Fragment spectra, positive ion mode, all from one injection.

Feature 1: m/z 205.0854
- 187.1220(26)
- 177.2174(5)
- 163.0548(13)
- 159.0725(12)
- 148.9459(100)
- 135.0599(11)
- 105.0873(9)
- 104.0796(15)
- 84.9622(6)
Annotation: Tentative composition C12H13O3+. This scan alone may not settle the call. Much of the strong signal is not assigned to this ion. Elutes at 8.5 min.

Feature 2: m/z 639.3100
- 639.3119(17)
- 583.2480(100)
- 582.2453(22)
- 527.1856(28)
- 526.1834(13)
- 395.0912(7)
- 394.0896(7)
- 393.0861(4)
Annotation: Losses from the precursor: C4H8 to 583.2480. Tentative formulas, best first: C31H47N2O12+, score 0.15. Elutes at 8.0 min.

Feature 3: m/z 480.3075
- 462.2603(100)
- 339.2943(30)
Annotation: Composition C23H47NO7P+; not identified further. This scan alone may not settle the call. Much of the strong signal is not assigned to this ion. Elutes at 8.0 min.

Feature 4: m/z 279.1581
- 149.0231(100) <C8H5O3+>
- 123.1162(4) <C9H15+>
- 95.0851(7) <C7H11+>
Annotation: Tentatively Dibutyl phthalate, CCCCOC(=O)c1ccccc1C(=O)OCCCC or a related isomer (C16H22O4, [M+H]+). Class: Benzene and substituted derivatives. Elutes at 8.2 min.
Structure candidates for C16H22O4 [M+H]+, most likely first: Dibutyl phthalate, CCCCOC(=O)c1ccccc1C(=O)OCCCC, p=52% | Diisobutyl phthalate, CC(C)COC(=O)c1ccccc1C(=O)OCC(C)C, p=7% | MEHP, CCCCC(CC)COC(=O)c1ccccc1C(=O)O, p=5% | none of these, p=36%

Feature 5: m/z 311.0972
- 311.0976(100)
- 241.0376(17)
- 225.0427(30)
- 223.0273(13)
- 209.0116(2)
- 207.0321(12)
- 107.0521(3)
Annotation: Likely siloxane background ion. Elutes at 8.2 min.

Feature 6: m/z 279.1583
- 149.0231(100) <C8H5O3+>
- 95.0854(5) <C7H11+>
Annotation: Tentatively Dibutyl phthalate, CCCCOC(=O)c1ccccc1C(=O)OCCCC or a related isomer (C16H22O4, [M+H]+). Class: Benzene and substituted derivatives. Elutes at 8.5 min.
Structure candidates for C16H22O4 [M+H]+, most likely first: Dibutyl phthalate, CCCCOC(=O)c1ccccc1C(=O)OCCCC, p=52% | Diisobutyl phthalate, CC(C)COC(=O)c1ccccc1C(=O)OCC(C)C, p=7% | MEHP, CCCCC(CC)COC(=O)c1ccccc1C(=O)O, p=5% | none of these, p=36%

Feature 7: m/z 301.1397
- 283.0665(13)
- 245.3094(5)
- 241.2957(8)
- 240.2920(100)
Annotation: Composition C16H22NaO4+; not identified further. Another ion of the same compound would help confirm this. Elutes at 8.1 min.

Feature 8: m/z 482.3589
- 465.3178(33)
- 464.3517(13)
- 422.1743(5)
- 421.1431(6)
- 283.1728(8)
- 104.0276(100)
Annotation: Composition C24H53NO6P+; not identified further. This scan alone may not settle the call. Much of the strong signal is not assigned to this ion. Elutes at 8.4 min.

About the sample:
Organism: Homo sapiens
MS platform: LTQ Velos ETD
Study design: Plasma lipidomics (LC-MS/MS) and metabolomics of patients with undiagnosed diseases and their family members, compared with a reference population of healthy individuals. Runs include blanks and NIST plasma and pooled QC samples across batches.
Material: blood plasma
Method: LC-MS/MS lipidomics, positive mode
Clinical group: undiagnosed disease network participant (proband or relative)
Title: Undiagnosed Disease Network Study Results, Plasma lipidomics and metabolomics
